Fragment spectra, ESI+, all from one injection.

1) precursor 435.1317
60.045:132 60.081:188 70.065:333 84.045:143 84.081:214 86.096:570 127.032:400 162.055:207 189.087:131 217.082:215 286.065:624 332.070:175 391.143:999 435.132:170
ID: Small ions: 86.096 C5H12N+, 84.081 C5H10N+, 84.045 C4H6NO+, 70.065 C4H8N+, 60.081 C3H10N+, 60.045 C2H6NO+. Often a marker: 86.096 (leucine or isoleucine immonium), 84.081 (lysine or pipecolate immonium), 70.065 (proline immonium); isomers are possible. RT 41 s.

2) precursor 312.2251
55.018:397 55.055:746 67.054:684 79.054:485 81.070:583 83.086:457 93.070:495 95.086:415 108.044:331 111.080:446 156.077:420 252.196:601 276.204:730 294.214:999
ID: Composition C18H31O4+; not identified further. What was isolated is the M+1 isotope of that ion. Estimated probability 0.98. RT 164 s.

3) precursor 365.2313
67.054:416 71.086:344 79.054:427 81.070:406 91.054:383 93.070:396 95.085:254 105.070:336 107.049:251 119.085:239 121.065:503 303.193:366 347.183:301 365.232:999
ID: Best ion formula, uncertain: C21H33O5+. A better scan would help confirm this. Estimated probability 0.62. RT 165 s.
Assigned peaks: m/z 67.054 C5H7+; m/z 71.086 C5H11+; m/z 79.054 C6H7+; m/z 81.070 C6H9+; m/z 91.054 C7H7+; m/z 93.070 C7H9+; m/z 95.085 C7H11+; m/z 105.070 C8H9+; m/z 107.049 C7H7O+; m/z 119.085 C9H11+; m/z 121.065 C8H9O+; m/z 365.232 C21H33O5+ (precursor)

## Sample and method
Organism: Mus musculus
Acquired on: Q Exactive
Method: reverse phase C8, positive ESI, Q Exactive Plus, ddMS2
Time: 89 days post infection
Setting: 7.5 cm from anus
Health: Chagas disease
Treatment: Trypanosoma cruzi infection
Material: large intestine tissue
Study: Mice GIMap Large-Intestine Positive
MassIVE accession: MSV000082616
